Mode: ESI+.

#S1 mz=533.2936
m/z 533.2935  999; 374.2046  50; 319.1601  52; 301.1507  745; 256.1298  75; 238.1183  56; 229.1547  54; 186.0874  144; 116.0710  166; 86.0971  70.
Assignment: Low-mass fragments fit 116.0710 C5H10NO2+, 86.0971 C5H12N+. No formula scored well. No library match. tR 126 s.

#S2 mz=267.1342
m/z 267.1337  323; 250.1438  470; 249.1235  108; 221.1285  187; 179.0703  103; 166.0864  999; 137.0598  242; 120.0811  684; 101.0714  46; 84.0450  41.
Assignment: Neutral losses: H2O to 249.1235, CH2O2 to 221.1285. [M+H]+ of C13H18N2O4; probably H-Thr-Phe-OH, CC(O)C(N)C(=O)NC(Cc1ccccc1)C(=O)O or a near isomer. (p = 0.83). tR 126 s.
Possible structures for C13H18N2O4 [M+H]+ (probability): H-Thr-Phe-OH, CC(O)C(N)C(=O)NC(Cc1ccccc1)C(=O)O 83% | other 17%

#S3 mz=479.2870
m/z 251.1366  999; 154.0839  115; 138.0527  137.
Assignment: Best ion formula, uncertain: C22H40N4NaO6+. This scan alone may not settle the call. (p = 0.81). tR 126 s.

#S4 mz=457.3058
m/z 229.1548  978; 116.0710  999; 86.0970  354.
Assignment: The ion at 229.1548 would be the monomer if this is a proton-bound dimer. Low-mass fragments fit 116.0710 C5H10NO2+, 86.0970 C5H12N+. Possible markers: 86.0970 (leucine or isoleucine immonium). Tentative formulas, best first: C27H41N2O4+ (96% of fragment height). If right, neutral C27H40N2O4, [M+H]+. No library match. tR 127 s.

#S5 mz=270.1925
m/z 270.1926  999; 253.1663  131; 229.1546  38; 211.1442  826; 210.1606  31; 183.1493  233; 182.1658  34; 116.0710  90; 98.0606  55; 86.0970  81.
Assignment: Neutral losses: NH3 to 253.1663. [M+H]+ of C12H23N5O2; a weak lead is cyclo(L-Leu-Arg), CC(C)CC1NC(=O)C(CCCNC(=N)N)NC1=O or something close to it. (p = 0.50). tR 129 s.
Possible structures for C12H23N5O2 [M+H]+ (probability): cyclo(L-Leu-Arg), CC(C)CC1NC(=O)C(CCCNC(=N)N)NC1=O 42% | CCC(C)C1NC(=O)C(CCCNC(=N)N)NC1=O (in silico) 8% | other 50%

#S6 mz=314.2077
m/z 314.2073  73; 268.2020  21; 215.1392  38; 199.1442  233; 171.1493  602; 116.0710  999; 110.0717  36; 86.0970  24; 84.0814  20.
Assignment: [M+H]+ of C15H27N3O4; a weak lead is Val-Val-Pro, CC(C)C(N)C(=O)NC(C(=O)N1CCCC1C(=O)O)C(C)C or something close to it. (p = 0.68). tR 135 s.
Possible structures for C15H27N3O4 [M+H]+ (probability): Val-Val-Pro, CC(C)C(N)C(=O)NC(C(=O)N1CCCC1C(=O)O)C(C)C 68% | other 32%

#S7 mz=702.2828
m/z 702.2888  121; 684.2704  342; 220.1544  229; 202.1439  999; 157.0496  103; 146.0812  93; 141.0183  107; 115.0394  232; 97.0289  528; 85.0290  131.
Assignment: C28H48NO19+; most likely C28H47NO19 as [M+H]+. No structure assigned. (p = 0.86). tR 135 s.

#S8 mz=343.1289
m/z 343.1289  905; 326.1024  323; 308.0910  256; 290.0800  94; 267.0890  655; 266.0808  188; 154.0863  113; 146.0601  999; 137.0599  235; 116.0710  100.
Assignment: Reads as calcium adduct ion (CaC12H26NO6Na+). (p = 0.52). tR 136 s.

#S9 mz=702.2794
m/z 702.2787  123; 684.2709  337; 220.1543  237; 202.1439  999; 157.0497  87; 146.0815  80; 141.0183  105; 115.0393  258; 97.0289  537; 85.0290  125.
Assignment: Neutral losses: H2O to 684.2709. C28H48NO19+; most likely C28H47NO19 as [M+H]+. No structure assigned. (p = 0.86). tR 136 s.

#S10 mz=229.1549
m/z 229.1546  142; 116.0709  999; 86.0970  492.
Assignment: [M+H]+ of C11H20N2O3; a weak lead is H-Ile-Pro-OH, CCC(C)C(N)C(=O)N1CCCC1C(=O)O or something close to it. Class: Carboxylic acids and derivatives. (p = 0.64). tR 137 s.
Possible structures for C11H20N2O3 [M+H]+ (probability): H-Ile-Pro-OH, CCC(C)C(N)C(=O)N1CCCC1C(=O)O 41% | Leucylproline, CC(C)CC(N)C(=O)N1CCCC1C(=O)O 25% | other 34%

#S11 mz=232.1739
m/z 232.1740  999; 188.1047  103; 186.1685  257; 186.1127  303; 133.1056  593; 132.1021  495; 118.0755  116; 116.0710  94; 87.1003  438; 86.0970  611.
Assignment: Neutral losses: CH2O2 to 186.1685. C11H23N2O3+; most likely C11H22N2O3 as [M+H]+. No structure assigned. What was isolated is the M+1 isotope of that ion. (p = 0.93). tR 137 s.

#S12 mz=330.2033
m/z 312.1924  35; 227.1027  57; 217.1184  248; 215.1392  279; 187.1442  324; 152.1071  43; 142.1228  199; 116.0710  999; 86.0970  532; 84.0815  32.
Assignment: [M+H]+ of C15H27N3O5; a weak lead is Ile-Thr-Pro, CCC(C)C(N)C(=O)NC(C(=O)N1CCCC1C(=O)O)C(C)O or something close to it. (p = 0.53). tR 137 s.
Possible structures for C15H27N3O5 [M+H]+ (probability): Ile-Thr-Pro, CCC(C)C(N)C(=O)NC(C(=O)N1CCCC1C(=O)O)C(C)O 25% | Leu-Thr-Pro, CC(C)CC(N)C(=O)NC(C(=O)N1CCCC1C(=O)O)C(C)O 13% | other 62%

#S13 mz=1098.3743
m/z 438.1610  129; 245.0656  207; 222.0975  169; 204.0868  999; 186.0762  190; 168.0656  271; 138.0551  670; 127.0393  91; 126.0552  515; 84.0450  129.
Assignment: Low-mass fragments fit 127.0393 C6H7O3+, 126.0552 C6H8NO2+, 84.0450 C4H6NO+. No formula scored well. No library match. tR 138 s.

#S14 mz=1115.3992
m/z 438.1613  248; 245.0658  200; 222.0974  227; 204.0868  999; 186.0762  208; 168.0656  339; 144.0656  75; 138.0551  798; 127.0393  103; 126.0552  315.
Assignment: Low-mass fragments fit 144.0656 C6H10NO3+, 127.0393 C6H7O3+. No formula scored well. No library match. tR 138 s.

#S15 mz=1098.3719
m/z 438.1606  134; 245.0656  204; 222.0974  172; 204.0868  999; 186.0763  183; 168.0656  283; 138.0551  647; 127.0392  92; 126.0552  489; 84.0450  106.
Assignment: Low-mass fragments fit 127.0392 C6H7O3+, 126.0552 C6H8NO2+, 84.0450 C4H6NO+. No formula scored well. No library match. tR 139 s.

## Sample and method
Species: Mus musculus
Acquired on: Q Exactive
Study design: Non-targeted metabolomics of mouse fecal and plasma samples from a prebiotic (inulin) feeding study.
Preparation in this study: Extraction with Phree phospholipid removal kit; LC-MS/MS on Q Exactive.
Material: feces
Extract: Phree phospholipid removal kit
Treatment: inulin prebiotic
Study: Plasma and Fecal Samples
Keywords: metabolomics, plasma
